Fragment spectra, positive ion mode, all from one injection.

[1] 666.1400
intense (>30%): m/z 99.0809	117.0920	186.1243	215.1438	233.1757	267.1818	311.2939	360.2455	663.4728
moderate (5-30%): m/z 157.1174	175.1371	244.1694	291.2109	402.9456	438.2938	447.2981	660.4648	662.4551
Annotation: Reads as inorganic or metal-containing ion. This scan alone may not settle the call. Estimated probability 0.78. Observed at 596 s.

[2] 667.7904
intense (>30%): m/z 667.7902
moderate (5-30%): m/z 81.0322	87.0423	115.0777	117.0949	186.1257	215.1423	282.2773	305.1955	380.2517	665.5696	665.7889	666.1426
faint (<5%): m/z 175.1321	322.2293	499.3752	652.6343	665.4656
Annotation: Reads as inorganic or metal-containing ion. This scan alone may not settle the call. Estimated probability 0.78. Observed at 595 s.

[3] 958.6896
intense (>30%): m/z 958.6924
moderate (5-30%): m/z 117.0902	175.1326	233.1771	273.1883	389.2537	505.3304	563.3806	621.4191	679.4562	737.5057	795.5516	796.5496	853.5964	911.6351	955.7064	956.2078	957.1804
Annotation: No formula scored well. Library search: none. Observed at 586 s.

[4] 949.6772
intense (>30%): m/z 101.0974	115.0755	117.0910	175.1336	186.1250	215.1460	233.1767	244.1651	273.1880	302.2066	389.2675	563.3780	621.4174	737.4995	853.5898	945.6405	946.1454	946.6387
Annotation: Tentative composition C58H93O10+. Observed at 586 s.

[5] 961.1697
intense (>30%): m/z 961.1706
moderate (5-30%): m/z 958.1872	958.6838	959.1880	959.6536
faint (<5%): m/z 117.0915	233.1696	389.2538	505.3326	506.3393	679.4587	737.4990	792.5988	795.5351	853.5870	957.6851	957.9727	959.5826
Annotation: Fragments with one fitting formula: 117.0915 C6H13O2+. No formula scored well. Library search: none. Observed at 583 s.

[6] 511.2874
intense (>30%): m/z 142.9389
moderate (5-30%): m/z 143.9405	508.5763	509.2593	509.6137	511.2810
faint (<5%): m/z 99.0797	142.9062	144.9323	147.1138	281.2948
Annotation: Tentative composition C23H39N6O7+. This spectrum alone may not be enough to confirm it. Much of the strong signal is not assigned to this ion. Observed at 595 s.

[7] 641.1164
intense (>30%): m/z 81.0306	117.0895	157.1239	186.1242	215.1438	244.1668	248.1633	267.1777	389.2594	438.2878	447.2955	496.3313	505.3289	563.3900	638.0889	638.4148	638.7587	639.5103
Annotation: Tentative composition C30H25O16+. This scan alone may not settle the call. Much of the strong signal is not assigned to this ion. Observed at 585 s.

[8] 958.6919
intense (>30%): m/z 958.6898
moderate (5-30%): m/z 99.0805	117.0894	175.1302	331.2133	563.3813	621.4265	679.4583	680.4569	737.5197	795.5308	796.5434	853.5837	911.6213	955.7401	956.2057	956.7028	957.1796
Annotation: Fragments with one fitting formula: 99.0805 C6H11O+. No formula scored well. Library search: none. Observed at 585 s.

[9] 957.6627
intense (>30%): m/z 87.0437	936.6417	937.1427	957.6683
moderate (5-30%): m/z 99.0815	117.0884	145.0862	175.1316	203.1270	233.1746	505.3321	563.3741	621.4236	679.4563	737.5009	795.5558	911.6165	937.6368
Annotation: Fragments with one fitting formula: 145.0862 C7H13O3+, 87.0437 C4H7O2+. No formula scored well. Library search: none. Observed at 592 s.

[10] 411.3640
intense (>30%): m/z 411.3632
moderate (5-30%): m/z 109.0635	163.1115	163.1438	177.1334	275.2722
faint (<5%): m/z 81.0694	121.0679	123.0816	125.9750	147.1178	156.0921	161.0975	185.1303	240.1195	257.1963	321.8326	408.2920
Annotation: Composition C29H47O+; not identified further. This scan alone may not settle the call. Observed at 578 s.

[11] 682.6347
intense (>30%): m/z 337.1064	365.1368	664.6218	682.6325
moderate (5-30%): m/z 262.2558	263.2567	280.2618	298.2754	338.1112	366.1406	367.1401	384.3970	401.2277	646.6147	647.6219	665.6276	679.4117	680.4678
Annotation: Composition C42H84NO5+; not identified further. Observed at 583 s.

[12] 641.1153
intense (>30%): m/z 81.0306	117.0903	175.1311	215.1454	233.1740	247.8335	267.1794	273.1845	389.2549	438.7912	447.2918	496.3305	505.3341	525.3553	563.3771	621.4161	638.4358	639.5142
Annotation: Tentative composition C30H25O16+. This scan alone may not settle the call. Much of the strong signal is not assigned to this ion. Observed at 586 s.

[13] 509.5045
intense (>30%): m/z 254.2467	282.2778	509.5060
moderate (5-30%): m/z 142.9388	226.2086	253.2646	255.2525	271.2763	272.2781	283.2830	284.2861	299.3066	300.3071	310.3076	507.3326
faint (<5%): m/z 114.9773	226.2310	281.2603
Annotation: Tentative composition C32H65N2O2+. Observed at 581 s.

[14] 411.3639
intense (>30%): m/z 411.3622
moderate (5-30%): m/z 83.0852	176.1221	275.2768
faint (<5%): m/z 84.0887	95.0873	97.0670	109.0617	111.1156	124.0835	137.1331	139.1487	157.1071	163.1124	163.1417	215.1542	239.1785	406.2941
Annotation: Tentative composition C29H47O+. This scan alone may not settle the call. Observed at 578 s.

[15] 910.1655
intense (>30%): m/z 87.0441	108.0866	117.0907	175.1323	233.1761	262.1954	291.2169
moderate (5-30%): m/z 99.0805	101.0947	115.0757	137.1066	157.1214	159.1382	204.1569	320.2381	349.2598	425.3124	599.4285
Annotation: Fragments with one fitting formula: 159.1382 C9H19O2+, 117.0907 C6H13O2+, 115.0757 C6H11O2+, 99.0805 C6H11O+, 87.0441 C4H7O2+. No formula scored well. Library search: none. Observed at 577 s.

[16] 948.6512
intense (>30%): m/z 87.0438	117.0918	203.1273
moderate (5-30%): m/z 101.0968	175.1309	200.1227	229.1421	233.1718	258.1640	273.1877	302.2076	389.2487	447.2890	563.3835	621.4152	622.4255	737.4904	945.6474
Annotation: Fragments with one fitting formula: 87.0438 C4H7O2+. No formula scored well. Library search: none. Observed at 592 s.

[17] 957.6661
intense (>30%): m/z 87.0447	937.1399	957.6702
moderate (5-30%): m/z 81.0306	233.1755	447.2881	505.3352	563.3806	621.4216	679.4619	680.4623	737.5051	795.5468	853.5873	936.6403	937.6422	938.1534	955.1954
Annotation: Fragments with one fitting formula: 87.0447 C4H7O2+. No formula scored well. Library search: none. Observed at 590 s.

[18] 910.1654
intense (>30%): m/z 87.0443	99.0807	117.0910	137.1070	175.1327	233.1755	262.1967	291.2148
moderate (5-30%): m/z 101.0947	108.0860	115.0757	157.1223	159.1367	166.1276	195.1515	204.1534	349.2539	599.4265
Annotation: Fragments with one fitting formula: 157.1223 C9H17O2+, 137.1070 C8H13N2+, 117.0910 C6H13O2+, 115.0757 C6H11O2+, 99.0807 C6H11O+, 87.0443 C4H7O2+. No formula scored well. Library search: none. Observed at 576 s.

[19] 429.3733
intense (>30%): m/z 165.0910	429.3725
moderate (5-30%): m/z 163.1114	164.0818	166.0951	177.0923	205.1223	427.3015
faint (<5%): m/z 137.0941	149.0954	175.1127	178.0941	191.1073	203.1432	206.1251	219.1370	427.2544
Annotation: Composition C29H49O2+; not identified further. This scan alone may not settle the call. Estimated probability 0.97. Observed at 580 s.
Assigned peaks: 149.0954: C10H13O+; 163.1114: C11H15O+; 165.0910: C10H13O2+; 175.1127: C12H15O+; 191.1073: C12H15O2+; 203.1432: C14H19O+; 205.1223: C13H17O2+; 219.1370: C14H19O2+; 429.3725: precursor

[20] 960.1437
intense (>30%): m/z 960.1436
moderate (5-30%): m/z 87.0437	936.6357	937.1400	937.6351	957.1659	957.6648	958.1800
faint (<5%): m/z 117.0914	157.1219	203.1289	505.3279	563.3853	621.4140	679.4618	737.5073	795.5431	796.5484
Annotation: Fragments with one fitting formula: 117.0914 C6H13O2+, 87.0437 C4H7O2+. No formula scored well. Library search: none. Observed at 591 s.

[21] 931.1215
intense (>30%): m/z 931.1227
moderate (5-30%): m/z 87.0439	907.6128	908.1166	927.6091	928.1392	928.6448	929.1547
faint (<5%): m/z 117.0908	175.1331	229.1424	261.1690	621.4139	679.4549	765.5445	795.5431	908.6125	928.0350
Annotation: Fragments with one fitting formula: 117.0908 C6H13O2+, 87.0439 C4H7O2+. No formula scored well. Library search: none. Observed at 579 s.

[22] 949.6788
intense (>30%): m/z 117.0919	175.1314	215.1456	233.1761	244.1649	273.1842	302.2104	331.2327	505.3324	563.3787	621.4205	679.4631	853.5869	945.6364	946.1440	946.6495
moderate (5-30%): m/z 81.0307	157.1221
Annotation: Fragments with one fitting formula: 157.1221 C9H17O2+. No formula scored well. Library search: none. Observed at 587 s.

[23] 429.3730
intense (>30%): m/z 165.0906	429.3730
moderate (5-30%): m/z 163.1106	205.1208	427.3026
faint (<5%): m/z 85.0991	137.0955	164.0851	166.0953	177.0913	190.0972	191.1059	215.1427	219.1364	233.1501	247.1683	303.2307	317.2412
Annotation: Composition C29H49O2+; not identified further. This scan alone may not settle the call. Estimated probability 0.97. Observed at 579 s.
Assigned peaks: 137.0955: C9H13O+; 165.0906: C10H13O2+; 177.0913: C11H13O2+; 191.1059: C12H15O2+; 215.1427: C15H19O+; 247.1683: C16H23O2+; 303.2307: C20H31O2+; 429.3730: precursor

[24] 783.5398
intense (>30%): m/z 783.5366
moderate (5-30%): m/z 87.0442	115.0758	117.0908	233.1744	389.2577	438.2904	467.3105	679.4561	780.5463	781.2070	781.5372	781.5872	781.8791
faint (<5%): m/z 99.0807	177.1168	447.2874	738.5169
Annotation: Mass differences fit CH3NO to 738.5169. Fragments with one fitting formula: 117.0908 C6H13O2+, 115.0758 C6H11O2+, 99.0807 C6H11O+, 87.0442 C4H7O2+. No formula scored well. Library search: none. Observed at 586 s.

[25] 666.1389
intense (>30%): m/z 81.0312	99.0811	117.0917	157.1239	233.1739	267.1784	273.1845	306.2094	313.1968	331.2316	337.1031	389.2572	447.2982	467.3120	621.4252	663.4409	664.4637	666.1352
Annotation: Reads as inorganic or metal-containing ion. This scan alone may not settle the call. Estimated probability 0.73. Observed at 598 s.

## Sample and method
Organism or sample type: Homo sapiens
Mass spectrometer: maXis
Material: feces
Title: Danone fermentation study
Keywords: fecal, fermentation, fermented foods
MassIVE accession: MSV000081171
